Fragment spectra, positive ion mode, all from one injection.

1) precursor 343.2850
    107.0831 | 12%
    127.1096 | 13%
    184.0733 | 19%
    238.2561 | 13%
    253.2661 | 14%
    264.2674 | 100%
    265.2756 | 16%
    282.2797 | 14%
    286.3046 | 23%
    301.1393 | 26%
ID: Unknown. Eluted at 6.6 min.

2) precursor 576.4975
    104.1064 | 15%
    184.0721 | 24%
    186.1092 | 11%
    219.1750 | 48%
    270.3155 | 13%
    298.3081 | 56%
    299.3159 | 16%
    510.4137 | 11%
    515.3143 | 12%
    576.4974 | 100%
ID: By mass alone: 104.1064 C5H14NO+. Possible markers: 104.1064 (choline). Eluted at 7.8 min.

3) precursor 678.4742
    184.0735 | 100% = C5H15NO4P+
    185.0778 | 15%
    186.0770 | 10%
    233.1902 | 9% = C16H25O+
    250.1788 | 11% = C15H24NO2+
    335.2722 | 9%
    423.3956 | 9%
    537.4915 | 9%
    538.4898 | 9%
    676.4996 | 10%
ID: Tentatively the lipid PC 27:1;O (C35H68NO9P, [M+H]+). This scan alone may not settle the call. Eluted at 8.3 min.

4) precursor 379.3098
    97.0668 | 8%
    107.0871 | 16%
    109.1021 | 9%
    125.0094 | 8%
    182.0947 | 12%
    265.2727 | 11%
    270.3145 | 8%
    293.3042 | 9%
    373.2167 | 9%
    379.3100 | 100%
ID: By mass alone: 109.1021 C8H13+. Eluted at 7.2 min.

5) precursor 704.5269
    165.1654 | 4%
    167.0304 | 4%
    184.0731 | 100% = C5H15NO4P+
    185.0751 | 10%
    186.0755 | 7%
    325.2722 | 4% = C20H37O3+
    355.0688 | 4%
    563.5033 | 16% = C36H67O4+
    564.5023 | 8%
    566.5552 | 4%
ID: Best ion formula, uncertain: C38H75NO8P+. Likely class: Glycerophospholipids. Eluted at 9.3 min.

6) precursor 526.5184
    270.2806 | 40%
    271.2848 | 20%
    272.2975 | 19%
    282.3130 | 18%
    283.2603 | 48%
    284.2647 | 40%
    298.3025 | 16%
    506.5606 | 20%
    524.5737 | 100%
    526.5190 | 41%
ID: No confident match or formula. Eluted at 9.4 min.

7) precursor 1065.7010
    184.0652 | 23%
    186.0761 | 22% = C8H12NO4+
    204.0872 | 100% = C8H14NO5+
    366.1339 | 64% = C21H20NO5+
    445.3634 | 23% = C24H49N2O5+
    503.5135 | 24%
    520.5042 | 69%
    521.5137 | 52%
    649.5583 | 23% = C37H77O8+
    682.5645 | 24% = C40H76NO7+
ID: Ion C54H101N2O18+, likely [M+H]+ of C54H100N2O18; structure open. Likely class: Sphingolipids. Eluted at 9.1 min.
Structure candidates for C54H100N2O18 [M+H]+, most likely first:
15% GA2 d18:1/16:0, CCCCCCCCCCCCCC=CC(O)C(COC1OC(CO)C(OC2OC(CO)C(OC3OC(CO)C(O)C(O)C3NC(C)=O)C(O)C2O)C(O)C1O)NC(=O)CCCCCCCCCCCCCCC
10% CCCCCCCCCCCCCC=CC(O)C(COC1OC(CO)C(OC2OC(CO)C(O)C(OC3OC(CO)C(O)C(O)C3NC(C)=O)C2O)C(O)C1O)NC(=O)CCCCCCCCCCCCCCC
6% GA2 d20:1/14:0, CCCCCCCCCCCCCCCC=CC(O)C(COC1OC(CO)C(OC2OC(CO)C(OC3OC(CO)C(O)C(O)C3NC(C)=O)C(O)C2O)C(O)C1O)NC(=O)CCCCCCCCCCCCC
5% GA2 d18:0/16:1, CCCCCCC=CCCCCCCCC(=O)NC(COC1OC(CO)C(OC2OC(CO)C(OC3OC(CO)C(O)C(O)C3NC(C)=O)C(O)C2O)C(O)C1O)C(O)CCCCCCCCCCCCCCC
5% GA2 d20:0/14:1, CCCCC=CCCCCCCCC(=O)NC(COC1OC(CO)C(OC2OC(CO)C(OC3OC(CO)C(O)C(O)C3NC(C)=O)C(O)C2O)C(O)C1O)C(O)CCCCCCCCCCCCCCCCC
59% other

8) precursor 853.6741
    148.0284 | 15%
    184.0727 | 100% = C5H15NO4P+
    185.0755 | 26%
    204.0822 | 14%
    254.1705 | 14%
    266.2711 | 14%
    293.2229 | 16%
    371.1272 | 17%
    467.6588 | 13%
    853.6774 | 20% = C49H94N2O7P+ precursor
ID: Best ion formula, uncertain: C49H94N2O7P+. Eluted at 8.7 min.

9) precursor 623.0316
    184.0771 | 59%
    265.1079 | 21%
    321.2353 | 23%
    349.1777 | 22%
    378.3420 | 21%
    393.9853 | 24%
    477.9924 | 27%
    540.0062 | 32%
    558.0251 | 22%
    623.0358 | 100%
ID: Not annotated. Eluted at 7.0 min.

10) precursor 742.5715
    146.9854 | 6%
    164.0065 | 9%
    184.0326 | 7%
    184.0729 | 100% = C5H15NO4P+
    602.5511 | 13% = C39H72NO3+
    603.5435 | 18%
    604.5419 | 6% = C35H75NO4P+
    605.5512 | 7% = C39H73O4+
    683.4938 | 8%
    742.5681 | 6% = C42H81NO7P+ precursor
ID: Tentatively the lipid PC O-34:3 (C42H80NO7P, [M+H]+). Eluted at 8.0 min.

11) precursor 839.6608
    104.1112 | 7%
    121.1614 | 6%
    184.0724 | 100% = C5H15NO4P+
    313.2722 | 7% = C19H37O3+
    385.2708 | 6%
    455.3582 | 6% = C22H52N2O5P+
    577.5264 | 7% = C36H69N2O3+
    579.5353 | 14%
    783.5690 | 7%
    836.7094 | 6%
ID: Tentatively the lipid PC O-40:5 (C48H88NO7P, [M+NH4]+). Eluted at 8.3 min.

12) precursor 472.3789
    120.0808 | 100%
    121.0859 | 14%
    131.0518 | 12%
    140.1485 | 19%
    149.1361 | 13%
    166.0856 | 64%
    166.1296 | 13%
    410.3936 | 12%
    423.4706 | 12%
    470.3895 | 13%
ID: Best ion formula, uncertain: C30H50NO3+. This scan alone may not settle the call. Eluted at 9.2 min.

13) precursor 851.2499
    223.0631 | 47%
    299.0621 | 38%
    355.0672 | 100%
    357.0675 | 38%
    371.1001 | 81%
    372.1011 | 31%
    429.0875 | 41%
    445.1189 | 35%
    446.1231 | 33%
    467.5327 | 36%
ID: Likely siloxane background ion. Eluted at 10.3 min.

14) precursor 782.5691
    146.9808 | 13%
    184.0736 | 100% = C5H15NO4P+
    185.0774 | 3%
    467.2597 | 4%
    599.5029 | 4% = C39H67O4+
    601.5180 | 3%
    723.4929 | 7% = C41H72O8P+
    724.4919 | 3%
    780.5562 | 7%
    782.5692 | 13% = C44H81NO8P+ precursor
ID: Probably PC 36:4, C44H80NO8P, as [M+H]+. Eluted at 8.0 min.

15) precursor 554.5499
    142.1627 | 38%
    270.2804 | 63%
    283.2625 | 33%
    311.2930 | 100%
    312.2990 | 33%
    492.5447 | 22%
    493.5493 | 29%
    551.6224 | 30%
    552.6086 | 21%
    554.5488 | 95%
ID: Best ion formula, uncertain: C35H72NO3+. This scan alone may not settle the call. Eluted at 10.1 min.

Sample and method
Source given for the study: Pseudomonas aeruginosa group
Instrument: maXis
Study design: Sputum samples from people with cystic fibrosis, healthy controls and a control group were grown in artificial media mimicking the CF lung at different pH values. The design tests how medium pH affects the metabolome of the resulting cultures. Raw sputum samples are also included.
Health: cystic fibrosis
Material: sputum culture in artificial CF medium
Setting: pH 5
Dataset: WinCF pH Experiments
